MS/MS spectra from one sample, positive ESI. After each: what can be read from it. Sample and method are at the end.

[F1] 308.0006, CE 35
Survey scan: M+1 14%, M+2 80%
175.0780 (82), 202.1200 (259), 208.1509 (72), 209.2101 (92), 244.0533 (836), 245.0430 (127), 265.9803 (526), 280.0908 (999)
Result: Reads as inorganic or metal-containing ion. This scan alone may not settle the call. Confidence 0.78. Eluted at 225 s.

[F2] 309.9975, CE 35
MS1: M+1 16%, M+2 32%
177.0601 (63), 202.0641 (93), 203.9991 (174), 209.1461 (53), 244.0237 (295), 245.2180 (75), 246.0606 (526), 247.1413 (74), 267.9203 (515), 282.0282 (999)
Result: Reads as inorganic or metal-containing ion. This scan alone may not settle the call. Confidence 0.78. Eluted at 226 s.

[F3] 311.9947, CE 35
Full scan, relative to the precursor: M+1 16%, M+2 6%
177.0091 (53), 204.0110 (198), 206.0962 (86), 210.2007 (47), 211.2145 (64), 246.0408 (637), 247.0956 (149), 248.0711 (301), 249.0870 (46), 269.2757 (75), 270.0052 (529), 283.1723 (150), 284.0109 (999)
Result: Reads as inorganic or metal-containing ion. This scan alone may not settle the call. Confidence 0.78. Eluted at 226 s.

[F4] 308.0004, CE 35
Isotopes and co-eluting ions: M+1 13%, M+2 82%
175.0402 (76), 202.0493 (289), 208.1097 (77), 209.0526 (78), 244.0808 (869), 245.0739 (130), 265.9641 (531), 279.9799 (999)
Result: Reads as inorganic or metal-containing ion. This scan alone may not settle the call. Confidence 0.78. Eluted at 227 s.

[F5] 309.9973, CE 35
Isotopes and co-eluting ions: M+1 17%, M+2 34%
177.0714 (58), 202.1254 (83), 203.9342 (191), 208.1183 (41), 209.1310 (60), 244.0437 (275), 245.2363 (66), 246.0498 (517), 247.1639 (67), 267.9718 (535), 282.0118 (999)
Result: Reads as inorganic or metal-containing ion. This scan alone may not settle the call. Confidence 0.78. Eluted at 227 s.

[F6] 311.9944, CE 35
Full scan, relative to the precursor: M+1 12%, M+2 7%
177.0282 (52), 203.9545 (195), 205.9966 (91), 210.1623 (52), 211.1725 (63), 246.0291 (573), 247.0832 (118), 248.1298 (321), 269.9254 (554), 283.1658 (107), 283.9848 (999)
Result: Reads as inorganic or metal-containing ion. This scan alone may not settle the call. Confidence 0.78. Eluted at 228 s.

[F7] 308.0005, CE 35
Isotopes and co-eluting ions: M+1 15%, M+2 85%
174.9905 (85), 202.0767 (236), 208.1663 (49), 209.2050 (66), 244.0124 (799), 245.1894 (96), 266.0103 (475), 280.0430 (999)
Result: Reads as inorganic or metal-containing ion. This scan alone may not settle the call. Confidence 0.78. Eluted at 229 s.

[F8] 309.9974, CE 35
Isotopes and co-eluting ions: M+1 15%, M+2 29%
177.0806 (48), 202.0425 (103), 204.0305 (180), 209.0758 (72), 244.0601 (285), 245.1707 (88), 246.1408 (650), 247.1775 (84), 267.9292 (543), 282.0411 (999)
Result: Reads as inorganic or metal-containing ion. This scan alone may not settle the call. Confidence 0.78. Eluted at 229 s.

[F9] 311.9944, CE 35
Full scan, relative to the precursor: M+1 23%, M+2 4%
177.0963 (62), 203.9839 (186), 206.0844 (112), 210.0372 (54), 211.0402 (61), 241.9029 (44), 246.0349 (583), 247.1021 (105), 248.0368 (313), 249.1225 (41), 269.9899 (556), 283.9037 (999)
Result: Reads as inorganic or metal-containing ion. This scan alone may not settle the call. Confidence 0.78. Eluted at 230 s.

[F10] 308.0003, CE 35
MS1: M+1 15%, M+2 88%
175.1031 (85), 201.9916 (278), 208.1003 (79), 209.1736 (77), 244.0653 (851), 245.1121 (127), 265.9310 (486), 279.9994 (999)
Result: Reads as inorganic or metal-containing ion. This scan alone may not settle the call. Confidence 0.78. Eluted at 230 s.

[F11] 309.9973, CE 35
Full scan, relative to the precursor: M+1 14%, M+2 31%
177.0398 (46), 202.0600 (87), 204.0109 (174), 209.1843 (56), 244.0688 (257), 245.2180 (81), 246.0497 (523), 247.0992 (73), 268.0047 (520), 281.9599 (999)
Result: Reads as inorganic or metal-containing ion. This scan alone may not settle the call. Confidence 0.78. Eluted at 231 s.

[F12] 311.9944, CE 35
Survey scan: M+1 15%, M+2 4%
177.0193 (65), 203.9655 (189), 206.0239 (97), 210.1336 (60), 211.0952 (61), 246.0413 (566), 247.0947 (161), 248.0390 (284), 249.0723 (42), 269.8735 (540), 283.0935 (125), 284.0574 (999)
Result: Reads as inorganic or metal-containing ion. This scan alone may not settle the call. Confidence 0.78. Eluted at 232 s.

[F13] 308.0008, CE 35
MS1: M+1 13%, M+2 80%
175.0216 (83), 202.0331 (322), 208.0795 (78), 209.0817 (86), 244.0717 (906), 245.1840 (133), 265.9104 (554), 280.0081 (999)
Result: Reads as inorganic or metal-containing ion. This scan alone may not settle the call. Confidence 0.78. Eluted at 233 s.

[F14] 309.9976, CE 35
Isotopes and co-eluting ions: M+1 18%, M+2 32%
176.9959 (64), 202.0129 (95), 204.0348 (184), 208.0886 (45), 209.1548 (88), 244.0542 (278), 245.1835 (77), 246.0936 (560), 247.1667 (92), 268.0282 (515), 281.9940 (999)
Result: Reads as inorganic or metal-containing ion. This scan alone may not settle the call. Confidence 0.78. Eluted at 233 s.

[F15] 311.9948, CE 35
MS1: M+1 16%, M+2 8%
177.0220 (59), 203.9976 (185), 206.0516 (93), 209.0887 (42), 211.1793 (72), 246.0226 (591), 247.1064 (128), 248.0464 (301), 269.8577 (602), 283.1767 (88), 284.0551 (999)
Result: Reads as inorganic or metal-containing ion. This scan alone may not settle the call. Confidence 0.78. Eluted at 234 s.

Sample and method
Study organism: Brassica oleracea var. capitata
Acquired on: LTQ-FT (Thermo Fisher Scientific)
Run details: organism: Brassica oleracea var. capitata; tissue: leaf; cultivar: Satsuki Jouou
Study: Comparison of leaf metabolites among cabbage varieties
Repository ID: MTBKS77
